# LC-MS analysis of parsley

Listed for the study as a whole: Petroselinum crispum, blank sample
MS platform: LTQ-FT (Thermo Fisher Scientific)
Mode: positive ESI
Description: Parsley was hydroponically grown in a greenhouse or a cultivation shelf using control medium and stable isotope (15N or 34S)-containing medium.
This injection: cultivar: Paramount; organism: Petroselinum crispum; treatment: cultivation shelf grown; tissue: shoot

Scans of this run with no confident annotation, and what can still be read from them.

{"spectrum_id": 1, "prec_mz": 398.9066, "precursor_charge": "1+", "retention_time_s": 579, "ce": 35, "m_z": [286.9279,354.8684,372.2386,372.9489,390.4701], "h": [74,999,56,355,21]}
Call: Likely inorganic or metal-containing ion. Estimated probability 0.65.

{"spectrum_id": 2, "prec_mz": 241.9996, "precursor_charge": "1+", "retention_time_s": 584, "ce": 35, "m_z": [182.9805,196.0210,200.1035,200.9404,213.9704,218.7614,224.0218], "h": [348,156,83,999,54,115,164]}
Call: Likely inorganic or metal-containing ion. Estimated probability 0.65.

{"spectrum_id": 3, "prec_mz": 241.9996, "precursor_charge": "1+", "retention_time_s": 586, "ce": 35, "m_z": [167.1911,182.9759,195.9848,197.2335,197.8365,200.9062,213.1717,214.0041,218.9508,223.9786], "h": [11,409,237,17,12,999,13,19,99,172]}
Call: Likely inorganic or metal-containing ion. Estimated probability 0.65.

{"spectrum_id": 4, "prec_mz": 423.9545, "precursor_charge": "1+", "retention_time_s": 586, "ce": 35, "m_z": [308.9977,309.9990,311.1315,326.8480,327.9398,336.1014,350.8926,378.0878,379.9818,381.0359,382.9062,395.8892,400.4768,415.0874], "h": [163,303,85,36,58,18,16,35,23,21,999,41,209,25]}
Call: Likely inorganic or metal-containing ion. This scan alone may not settle the call. Estimated probability 0.78.

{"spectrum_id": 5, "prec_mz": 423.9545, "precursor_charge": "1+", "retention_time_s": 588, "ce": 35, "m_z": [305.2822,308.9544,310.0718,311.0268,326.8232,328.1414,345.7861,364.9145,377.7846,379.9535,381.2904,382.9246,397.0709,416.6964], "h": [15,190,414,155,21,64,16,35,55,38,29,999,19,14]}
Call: Likely inorganic or metal-containing ion. This scan alone may not settle the call. Estimated probability 0.78.

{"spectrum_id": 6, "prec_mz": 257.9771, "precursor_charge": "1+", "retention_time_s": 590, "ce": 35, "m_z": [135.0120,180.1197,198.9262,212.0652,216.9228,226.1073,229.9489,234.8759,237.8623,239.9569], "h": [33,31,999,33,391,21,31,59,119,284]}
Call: Likely inorganic or metal-containing ion. Estimated probability 0.65.

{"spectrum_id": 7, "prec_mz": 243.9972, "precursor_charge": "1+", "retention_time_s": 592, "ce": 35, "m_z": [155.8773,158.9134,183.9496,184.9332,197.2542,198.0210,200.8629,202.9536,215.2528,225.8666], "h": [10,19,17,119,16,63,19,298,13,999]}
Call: Likely inorganic or metal-containing ion. Estimated probability 0.65.

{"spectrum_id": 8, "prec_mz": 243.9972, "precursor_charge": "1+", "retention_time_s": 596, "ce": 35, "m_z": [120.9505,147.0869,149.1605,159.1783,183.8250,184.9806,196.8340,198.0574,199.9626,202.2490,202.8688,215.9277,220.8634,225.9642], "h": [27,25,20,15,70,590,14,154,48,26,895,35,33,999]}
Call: Likely inorganic or metal-containing ion. Estimated probability 0.65.
